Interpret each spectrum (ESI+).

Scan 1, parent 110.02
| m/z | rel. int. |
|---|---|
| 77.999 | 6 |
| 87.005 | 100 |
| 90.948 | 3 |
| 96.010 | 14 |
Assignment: Likely magnesium adduct ion: MgC2H4N3O+. Estimated probability 0.92. Retention time: 188 s.

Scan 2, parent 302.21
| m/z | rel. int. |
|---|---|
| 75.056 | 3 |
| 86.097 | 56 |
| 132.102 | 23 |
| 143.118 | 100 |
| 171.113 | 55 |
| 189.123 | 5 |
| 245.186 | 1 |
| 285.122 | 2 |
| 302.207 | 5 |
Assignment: Low-mass fragments fit 132.102 C6H14NO2+, 86.097 C5H12N+. Retention time: 189 s.

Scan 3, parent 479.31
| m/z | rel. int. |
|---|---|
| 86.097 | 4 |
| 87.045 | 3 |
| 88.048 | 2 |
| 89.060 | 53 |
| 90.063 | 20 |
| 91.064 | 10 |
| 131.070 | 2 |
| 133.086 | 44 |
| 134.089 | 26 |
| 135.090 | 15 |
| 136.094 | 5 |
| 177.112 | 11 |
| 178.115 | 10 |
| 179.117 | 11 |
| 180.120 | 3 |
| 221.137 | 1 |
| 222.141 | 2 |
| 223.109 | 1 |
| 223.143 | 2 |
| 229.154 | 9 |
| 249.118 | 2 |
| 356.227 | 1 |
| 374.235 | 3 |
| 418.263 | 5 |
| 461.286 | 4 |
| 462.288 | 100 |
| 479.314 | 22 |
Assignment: Low-mass fragments fit 133.086 C6H13O3+, 89.060 C4H9O2+. Retention time: 189 s.

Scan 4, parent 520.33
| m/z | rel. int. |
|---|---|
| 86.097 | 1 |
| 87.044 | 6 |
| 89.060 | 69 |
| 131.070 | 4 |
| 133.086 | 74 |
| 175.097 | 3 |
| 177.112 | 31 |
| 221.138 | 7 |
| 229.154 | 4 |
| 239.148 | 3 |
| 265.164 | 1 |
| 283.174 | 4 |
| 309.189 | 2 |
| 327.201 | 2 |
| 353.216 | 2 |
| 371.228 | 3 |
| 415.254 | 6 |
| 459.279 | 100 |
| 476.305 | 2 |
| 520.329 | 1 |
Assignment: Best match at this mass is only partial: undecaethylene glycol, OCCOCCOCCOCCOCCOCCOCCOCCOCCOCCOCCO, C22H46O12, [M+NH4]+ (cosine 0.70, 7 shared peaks). Low-mass fragments fit 133.086 C6H13O3+, 89.060 C4H9O2+, 87.044 C4H7O2+. Retention time: 189 s.

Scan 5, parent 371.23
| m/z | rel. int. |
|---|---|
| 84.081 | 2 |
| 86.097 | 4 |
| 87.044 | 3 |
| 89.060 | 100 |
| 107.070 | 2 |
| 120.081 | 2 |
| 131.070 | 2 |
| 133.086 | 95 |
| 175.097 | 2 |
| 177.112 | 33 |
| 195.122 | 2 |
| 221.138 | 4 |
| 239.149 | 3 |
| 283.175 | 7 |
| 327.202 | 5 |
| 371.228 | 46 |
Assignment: Low-mass fragments fit 133.086 C6H13O3+, 89.060 C4H9O2+. Retention time: 189 s.

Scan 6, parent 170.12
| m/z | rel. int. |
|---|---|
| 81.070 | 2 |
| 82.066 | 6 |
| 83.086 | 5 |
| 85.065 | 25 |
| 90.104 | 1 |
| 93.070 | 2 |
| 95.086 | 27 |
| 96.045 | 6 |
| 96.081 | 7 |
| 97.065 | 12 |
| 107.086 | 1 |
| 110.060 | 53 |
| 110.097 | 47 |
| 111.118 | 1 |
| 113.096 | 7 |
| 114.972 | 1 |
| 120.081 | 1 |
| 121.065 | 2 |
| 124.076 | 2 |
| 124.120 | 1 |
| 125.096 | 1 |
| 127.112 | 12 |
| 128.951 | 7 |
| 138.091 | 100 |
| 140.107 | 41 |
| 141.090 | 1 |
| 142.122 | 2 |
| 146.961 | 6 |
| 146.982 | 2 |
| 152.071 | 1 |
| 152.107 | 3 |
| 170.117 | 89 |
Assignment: Low-mass fragments fit 82.066 C5H8N+. Retention time: 190 s.

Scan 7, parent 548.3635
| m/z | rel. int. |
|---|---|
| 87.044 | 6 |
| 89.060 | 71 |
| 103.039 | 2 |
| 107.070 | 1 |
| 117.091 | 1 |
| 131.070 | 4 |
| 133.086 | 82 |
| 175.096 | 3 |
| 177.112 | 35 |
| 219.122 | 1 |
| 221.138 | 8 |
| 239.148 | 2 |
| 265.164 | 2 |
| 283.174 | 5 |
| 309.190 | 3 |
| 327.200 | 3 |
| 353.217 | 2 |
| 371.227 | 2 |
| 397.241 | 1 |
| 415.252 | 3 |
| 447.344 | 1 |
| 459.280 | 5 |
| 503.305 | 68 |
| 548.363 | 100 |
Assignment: Low-mass fragments fit 133.086 C6H13O3+, 89.060 C4H9O2+, 87.044 C4H7O2+. Retention time: 192 s.

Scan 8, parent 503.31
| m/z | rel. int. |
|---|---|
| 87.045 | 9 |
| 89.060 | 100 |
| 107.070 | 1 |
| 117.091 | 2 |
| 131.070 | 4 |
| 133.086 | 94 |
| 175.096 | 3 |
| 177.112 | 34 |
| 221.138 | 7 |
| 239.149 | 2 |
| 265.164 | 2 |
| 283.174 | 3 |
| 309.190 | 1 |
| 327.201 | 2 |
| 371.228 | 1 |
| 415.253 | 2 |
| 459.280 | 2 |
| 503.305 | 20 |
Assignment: Low-mass fragments fit 133.086 C6H13O3+, 89.060 C4H9O2+, 87.045 C4H7O2+. Retention time: 192 s.

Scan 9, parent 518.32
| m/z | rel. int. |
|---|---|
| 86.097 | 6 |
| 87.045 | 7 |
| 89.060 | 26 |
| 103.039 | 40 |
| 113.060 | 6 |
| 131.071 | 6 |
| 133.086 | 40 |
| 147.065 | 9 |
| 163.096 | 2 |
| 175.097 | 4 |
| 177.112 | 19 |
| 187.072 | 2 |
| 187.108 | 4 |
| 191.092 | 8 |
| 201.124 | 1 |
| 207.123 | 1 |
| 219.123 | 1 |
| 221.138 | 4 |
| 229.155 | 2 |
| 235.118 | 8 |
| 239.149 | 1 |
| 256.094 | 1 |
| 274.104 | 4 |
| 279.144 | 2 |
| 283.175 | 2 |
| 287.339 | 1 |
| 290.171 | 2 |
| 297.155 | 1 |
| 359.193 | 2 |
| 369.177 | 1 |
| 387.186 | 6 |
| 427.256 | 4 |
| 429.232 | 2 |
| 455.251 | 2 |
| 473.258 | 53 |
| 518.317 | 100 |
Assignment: Low-mass fragments fit 133.086 C6H13O3+, 131.071 C6H11O3+, 113.060 C6H9O2+, 103.039 C4H7O3+, 89.060 C4H9O2+, 87.045 C4H7O2+, 86.097 C5H12N+. Retention time: 193 s.

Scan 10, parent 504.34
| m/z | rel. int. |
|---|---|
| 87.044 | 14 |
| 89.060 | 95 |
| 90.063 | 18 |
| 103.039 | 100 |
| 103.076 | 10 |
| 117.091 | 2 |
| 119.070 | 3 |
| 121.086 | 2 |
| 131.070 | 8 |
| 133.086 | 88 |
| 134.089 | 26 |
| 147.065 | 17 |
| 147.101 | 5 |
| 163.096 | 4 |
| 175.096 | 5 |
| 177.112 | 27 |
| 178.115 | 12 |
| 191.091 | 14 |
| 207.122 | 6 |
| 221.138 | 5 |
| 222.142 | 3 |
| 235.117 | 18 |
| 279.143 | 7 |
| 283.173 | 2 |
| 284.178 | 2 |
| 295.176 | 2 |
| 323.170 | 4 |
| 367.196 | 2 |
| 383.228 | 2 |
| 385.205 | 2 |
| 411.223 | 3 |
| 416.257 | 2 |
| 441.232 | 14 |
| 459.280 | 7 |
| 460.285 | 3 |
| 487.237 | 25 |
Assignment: Low-mass fragments fit 147.101 C7H15O3+, 133.086 C6H13O3+, 103.076 C5H11O2+, 103.039 C4H7O3+, 89.060 C4H9O2+, 87.044 C4H7O2+. Retention time: 193 s.

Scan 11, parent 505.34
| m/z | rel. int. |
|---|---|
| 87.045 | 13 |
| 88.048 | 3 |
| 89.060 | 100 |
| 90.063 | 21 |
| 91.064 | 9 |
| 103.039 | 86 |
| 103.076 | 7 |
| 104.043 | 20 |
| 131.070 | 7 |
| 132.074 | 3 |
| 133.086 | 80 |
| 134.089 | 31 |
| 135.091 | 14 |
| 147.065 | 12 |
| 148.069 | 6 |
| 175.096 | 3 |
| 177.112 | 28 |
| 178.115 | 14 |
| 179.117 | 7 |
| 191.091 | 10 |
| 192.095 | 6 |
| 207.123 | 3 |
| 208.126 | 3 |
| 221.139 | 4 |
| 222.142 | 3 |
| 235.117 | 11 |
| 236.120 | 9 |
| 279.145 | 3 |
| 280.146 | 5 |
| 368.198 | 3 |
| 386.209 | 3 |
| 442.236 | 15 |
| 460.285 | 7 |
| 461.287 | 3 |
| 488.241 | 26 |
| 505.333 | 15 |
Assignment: Tentative composition C22H50NO11+. Likely class: Organooxygen compounds. The selected precursor is its M+1 isotope peak. Estimated probability 0.71. Retention time: 193 s.

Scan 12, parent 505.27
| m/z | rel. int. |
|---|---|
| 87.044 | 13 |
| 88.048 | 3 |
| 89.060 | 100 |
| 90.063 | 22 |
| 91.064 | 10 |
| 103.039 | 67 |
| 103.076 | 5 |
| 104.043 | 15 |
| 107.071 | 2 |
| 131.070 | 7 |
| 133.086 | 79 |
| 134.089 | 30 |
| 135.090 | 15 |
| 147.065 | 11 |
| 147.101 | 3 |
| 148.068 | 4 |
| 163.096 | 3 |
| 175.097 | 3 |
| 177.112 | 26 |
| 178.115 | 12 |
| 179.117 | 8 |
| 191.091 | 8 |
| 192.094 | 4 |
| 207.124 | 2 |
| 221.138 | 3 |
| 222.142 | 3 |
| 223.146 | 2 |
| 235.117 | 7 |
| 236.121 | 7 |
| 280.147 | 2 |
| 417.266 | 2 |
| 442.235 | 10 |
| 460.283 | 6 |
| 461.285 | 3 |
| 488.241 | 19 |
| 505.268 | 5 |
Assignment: Low-mass fragments fit 133.086 C6H13O3+, 131.070 C6H11O3+, 103.076 C5H11O2+, 103.039 C4H7O3+, 89.060 C4H9O2+, 87.044 C4H7O2+. Retention time: 193 s.

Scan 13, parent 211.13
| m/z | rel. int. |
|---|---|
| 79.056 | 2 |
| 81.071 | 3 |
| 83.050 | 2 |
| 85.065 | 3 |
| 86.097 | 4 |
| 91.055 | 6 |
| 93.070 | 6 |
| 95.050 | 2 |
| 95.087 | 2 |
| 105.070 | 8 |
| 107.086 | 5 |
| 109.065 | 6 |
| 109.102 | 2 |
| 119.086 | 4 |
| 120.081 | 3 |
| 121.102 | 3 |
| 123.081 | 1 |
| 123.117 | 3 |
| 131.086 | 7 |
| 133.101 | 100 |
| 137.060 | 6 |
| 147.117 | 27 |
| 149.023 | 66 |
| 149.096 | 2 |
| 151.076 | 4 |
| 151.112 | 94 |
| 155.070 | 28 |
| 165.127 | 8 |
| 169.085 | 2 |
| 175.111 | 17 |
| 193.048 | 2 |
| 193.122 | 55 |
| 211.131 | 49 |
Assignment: No confident match or formula. Retention time: 193 s.

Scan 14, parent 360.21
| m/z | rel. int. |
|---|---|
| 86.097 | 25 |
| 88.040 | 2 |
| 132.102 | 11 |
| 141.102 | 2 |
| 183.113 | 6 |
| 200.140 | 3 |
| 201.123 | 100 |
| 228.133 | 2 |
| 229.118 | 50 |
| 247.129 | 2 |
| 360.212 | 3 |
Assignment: Low-mass fragments fit 132.102 C6H14NO2+, 86.097 C5H12N+. Retention time: 194 s.

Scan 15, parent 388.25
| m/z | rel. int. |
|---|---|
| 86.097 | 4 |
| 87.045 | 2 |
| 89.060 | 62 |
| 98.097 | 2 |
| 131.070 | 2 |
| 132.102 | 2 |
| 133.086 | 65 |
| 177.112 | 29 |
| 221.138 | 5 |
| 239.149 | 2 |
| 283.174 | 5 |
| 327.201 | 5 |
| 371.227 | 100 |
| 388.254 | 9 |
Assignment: Low-mass fragments fit 133.086 C6H13O3+, 89.060 C4H9O2+. Retention time: 194 s.

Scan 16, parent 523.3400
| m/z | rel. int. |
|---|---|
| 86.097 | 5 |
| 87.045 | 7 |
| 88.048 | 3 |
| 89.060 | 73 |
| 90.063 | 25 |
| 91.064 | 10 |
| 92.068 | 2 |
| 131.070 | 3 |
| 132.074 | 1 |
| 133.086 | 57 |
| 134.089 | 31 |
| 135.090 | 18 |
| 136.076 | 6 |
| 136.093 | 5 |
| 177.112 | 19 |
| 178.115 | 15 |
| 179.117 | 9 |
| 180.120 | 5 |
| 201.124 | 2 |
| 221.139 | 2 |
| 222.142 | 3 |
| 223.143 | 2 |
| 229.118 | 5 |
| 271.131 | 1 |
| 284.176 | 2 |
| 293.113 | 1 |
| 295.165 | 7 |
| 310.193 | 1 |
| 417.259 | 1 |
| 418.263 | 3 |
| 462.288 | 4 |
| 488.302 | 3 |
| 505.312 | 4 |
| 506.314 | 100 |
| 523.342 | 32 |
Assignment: Low-mass fragments fit 136.076 C8H10NO+, 133.086 C6H13O3+, 89.060 C4H9O2+, 87.045 C4H7O2+. Retention time: 194 s.

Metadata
Source: Homo sapiens
Mass spectrometer: Q Exactive
Material: feces
Method: Q Exactive
Data set: AMG SeedGrant
